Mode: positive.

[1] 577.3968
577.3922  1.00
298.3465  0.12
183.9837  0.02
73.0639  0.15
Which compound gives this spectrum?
Ion formula probably C28H58NaO10+. This ion alone may not settle the call. Retention time: 721 s.
Peak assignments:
- m/z 577.3922 C28H58NaO10+ precursor
- m/z 73.0639 C4H9O+

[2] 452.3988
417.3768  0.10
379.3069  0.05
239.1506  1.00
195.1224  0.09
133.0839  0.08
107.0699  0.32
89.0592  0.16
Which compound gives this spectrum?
Composition C24H54NO6+; not identified further. Retention time: 722 s.

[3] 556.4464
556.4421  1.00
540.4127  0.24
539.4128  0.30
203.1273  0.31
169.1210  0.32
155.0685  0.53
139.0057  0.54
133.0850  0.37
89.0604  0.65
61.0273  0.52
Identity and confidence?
Ion formula probably C28H62NO9+. Retention time: 722 s.
Peak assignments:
- m/z 556.4421 C28H62NO9+ precursor
- m/z 540.4127 C27H58NO9+ (CH4 lost)
- m/z 539.4128 C28H59O9+ (NH3 lost)
- m/z 203.1273 C10H19O4+
- m/z 169.1210 C10H17O2+
- m/z 133.0850 C6H13O3+
- m/z 89.0604 C4H9O2+
- m/z 61.0273 C2H5O2+

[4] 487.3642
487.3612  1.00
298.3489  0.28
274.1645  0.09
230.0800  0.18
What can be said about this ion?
Ion formula probably C25H52NaO7+. This ion alone may not settle the call. Retention time: 729 s.

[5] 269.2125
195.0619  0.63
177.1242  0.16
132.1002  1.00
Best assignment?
Ion formula probably C16H29O3+. A better scan would help confirm this. Some main peaks are unassigned, so the spectrum may be mixed. Retention time: 730 s.

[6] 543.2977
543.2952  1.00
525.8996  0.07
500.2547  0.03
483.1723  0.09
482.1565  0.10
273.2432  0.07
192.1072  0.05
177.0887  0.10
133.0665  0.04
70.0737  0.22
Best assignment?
Composition C29H44NaO8+; not identified further. This ion alone may not settle the call. Retention time: 734 s.

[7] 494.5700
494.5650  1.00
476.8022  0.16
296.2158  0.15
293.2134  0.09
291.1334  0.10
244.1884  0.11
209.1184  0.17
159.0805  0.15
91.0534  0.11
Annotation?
Ion formula probably C34H72N+. Retention time: 735 s.

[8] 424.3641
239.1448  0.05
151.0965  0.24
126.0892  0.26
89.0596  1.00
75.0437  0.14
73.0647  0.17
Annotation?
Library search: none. No confident formula. Fragments with one fitting formula: 89.0596 C4H9O2+, 75.0437 C3H7O2+. Often a marker: 89.0596 (polyethylene glycol unit); isomers are possible. Retention time: 739 s.

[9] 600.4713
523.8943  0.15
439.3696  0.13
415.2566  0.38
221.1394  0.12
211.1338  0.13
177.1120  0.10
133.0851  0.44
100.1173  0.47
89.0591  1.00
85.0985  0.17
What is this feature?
[M+NH4]+ of C30H62O10; a weak lead is Polidocanol, CCCCCCCCCCCCOCCOCCOCCOCCOCCOCCOCCOCCOCCO or something close to it. A better scan would help confirm this. Retention time: 745 s.
Peak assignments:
- m/z 221.1394 C10H21O5+
- m/z 211.1338 C12H19O3+
- m/z 177.1120 C8H17O4+
- m/z 133.0851 C6H13O3+
- m/z 89.0591 C4H9O2+
Chance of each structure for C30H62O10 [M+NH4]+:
- Polidocanol, CCCCCCCCCCCCOCCOCCOCCOCCOCCOCCOCCOCCOCCO (0.59)
- something else (0.41)

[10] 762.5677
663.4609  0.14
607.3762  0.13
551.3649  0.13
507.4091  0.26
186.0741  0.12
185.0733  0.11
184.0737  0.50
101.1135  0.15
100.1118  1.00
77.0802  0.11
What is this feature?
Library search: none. No confident formula. Fragments with one fitting formula: 100.1118 C6H14N+. Retention time: 755 s.

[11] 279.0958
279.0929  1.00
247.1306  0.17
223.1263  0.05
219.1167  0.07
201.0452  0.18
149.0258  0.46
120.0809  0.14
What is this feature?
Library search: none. No confident formula. Mass differences fit C6H6 to 201.0452. Fragments with one fitting formula: 120.0809 C8H10N+. Often a marker: 120.0809 (phenylalanine immonium); isomers are possible. Retention time: 762 s.

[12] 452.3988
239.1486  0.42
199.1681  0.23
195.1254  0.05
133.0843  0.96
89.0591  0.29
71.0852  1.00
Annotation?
Ion C24H54NO6+, likely [M+NH4]+ of C24H50O6; structure open. Retention time: 769 s.
Peak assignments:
- m/z 239.1486 C10H23O6+
- m/z 199.1681 C12H23O2+
- m/z 71.0852 C5H11+
Chance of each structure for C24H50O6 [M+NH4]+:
- CCCCCCCCCCCCCCOCCOCCOCCOCCOCCO (0.30)
- CCCCCCCCCCCCC(C)OCCOCCOCCOCCOCCO (in silico) (0.06)
- CCCCCCCCCCCC(CC)OCCOCCOCCOCCOCCO (in silico) (0.03)
- something else (0.61)

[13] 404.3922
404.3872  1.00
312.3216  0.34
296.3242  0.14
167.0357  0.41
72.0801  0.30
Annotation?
Ion formula probably C27H50NO+. Retention time: 775 s.

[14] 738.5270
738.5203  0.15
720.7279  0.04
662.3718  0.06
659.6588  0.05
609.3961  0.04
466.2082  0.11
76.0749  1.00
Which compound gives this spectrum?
Ion formula probably C50H69NNaO2+. A better scan would help confirm this. Retention time: 780 s.
Peak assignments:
- m/z 738.5203 C50H69NNaO2+ precursor
- m/z 76.0749 C3H10NO+

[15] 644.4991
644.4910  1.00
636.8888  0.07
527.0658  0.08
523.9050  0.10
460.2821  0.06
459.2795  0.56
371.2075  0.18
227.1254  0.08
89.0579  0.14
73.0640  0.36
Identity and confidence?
Ion formula probably C32H70NO11+. Retention time: 781 s.
Peak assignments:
- m/z 644.4910 C32H70NO11+ precursor
- m/z 459.2795 C20H43O11+
- m/z 73.0640 C4H9O+
Chance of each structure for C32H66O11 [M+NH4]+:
- CCCCCCCCCCCCOCCOCCOCCOCCOCCOCCOCCOCCOCCOCCO (0.43)
- something else (0.57)

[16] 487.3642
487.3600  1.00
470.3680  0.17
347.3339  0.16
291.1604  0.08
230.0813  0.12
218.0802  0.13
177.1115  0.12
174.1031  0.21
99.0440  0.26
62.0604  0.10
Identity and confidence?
Ion formula probably C25H52NaO7+. This ion alone may not settle the call. Retention time: 792 s.

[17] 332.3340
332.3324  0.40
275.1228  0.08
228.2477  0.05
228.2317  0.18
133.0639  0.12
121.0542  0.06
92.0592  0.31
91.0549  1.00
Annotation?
Ion formula probably C23H42N+. Class: Benzene and substituted derivatives. Retention time: 800 s.
Peak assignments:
- m/z 332.3324 C23H42N+ precursor
- m/z 91.0549 C7H7+
Chance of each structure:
- Benzyl-dimethyl-tetradecylammonium, CCCCCCCCCCCCCC[N+](C)(C)Cc1ccccc1 as [M]+ (0.30)
- N-benzylhexadecan-1-amine, CCCCCCCCCCCCCCCCNCc1ccccc1 as [M+H]+ (0.04)
- something else (0.66)

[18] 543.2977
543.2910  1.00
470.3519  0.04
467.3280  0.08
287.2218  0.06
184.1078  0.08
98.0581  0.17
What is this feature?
Ion formula probably C29H44NaO8+. This ion alone may not settle the call. Retention time: 802 s.

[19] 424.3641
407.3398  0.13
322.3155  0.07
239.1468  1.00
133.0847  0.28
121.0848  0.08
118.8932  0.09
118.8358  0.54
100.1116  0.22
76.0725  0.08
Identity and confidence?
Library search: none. No confident formula. Fragments with one fitting formula: 121.0848 C5H13O3+, 100.1116 C6H14N+. Retention time: 804 s.

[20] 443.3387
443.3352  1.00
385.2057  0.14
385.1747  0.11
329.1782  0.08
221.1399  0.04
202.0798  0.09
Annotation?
Ion formula probably C23H48NaO6+. This ion alone may not settle the call. Retention time: 809 s.

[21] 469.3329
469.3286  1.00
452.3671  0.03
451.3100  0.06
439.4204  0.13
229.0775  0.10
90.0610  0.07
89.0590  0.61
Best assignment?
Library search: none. Candidate ion formulas, none certain: C23H50O7P+ (score 0.11, explains 51%). Fragments with one fitting formula: 89.0590 C4H9O2+. Often a marker: 89.0590 (polyethylene glycol unit); isomers are possible. Retention time: 810 s.

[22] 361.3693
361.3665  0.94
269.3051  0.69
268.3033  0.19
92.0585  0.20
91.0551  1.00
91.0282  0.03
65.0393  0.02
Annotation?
Ion formula probably C25H46N+. What was isolated is the M+1 isotope of that ion. Retention time: 833 s.

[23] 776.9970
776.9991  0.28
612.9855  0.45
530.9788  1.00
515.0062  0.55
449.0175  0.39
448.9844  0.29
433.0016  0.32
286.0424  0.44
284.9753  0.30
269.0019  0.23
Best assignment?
Probably not a sample metabolite as such: salt cluster ion, C16H27O20PNa9+. A better scan would help confirm this. Retention time: 837 s.

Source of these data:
Instrument: 6560 Q-TOF LC/MS
Study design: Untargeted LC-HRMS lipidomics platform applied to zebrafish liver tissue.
Run type: pooled QC
Dataset: Lipidomics of zebrafish liver tissues
Keywords: lipidomics
